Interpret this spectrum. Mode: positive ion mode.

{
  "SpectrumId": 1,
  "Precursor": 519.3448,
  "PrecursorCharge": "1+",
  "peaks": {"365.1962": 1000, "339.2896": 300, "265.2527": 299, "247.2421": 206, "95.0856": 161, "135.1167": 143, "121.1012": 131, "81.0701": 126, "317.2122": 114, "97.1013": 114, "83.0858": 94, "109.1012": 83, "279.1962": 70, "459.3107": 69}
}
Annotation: By mass alone: 135.1167 C10H15+, 121.1012 C9H13+, 109.1012 C8H13+, 97.1013 C7H13+, 95.0856 C7H11+, 83.0858 C6H11+, 81.0701 C6H9+. Tentative formulas, best first: C29H47N2O6+ (score 0.13, explains 100%). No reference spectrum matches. It comes off at 9.7 min.

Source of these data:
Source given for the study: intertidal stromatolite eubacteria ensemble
MS platform: Q Exactive
Preparation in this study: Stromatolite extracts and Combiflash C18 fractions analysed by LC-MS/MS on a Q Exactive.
This injection: setting: intertidal pool; flag: 7; material: stromatolite
Dataset: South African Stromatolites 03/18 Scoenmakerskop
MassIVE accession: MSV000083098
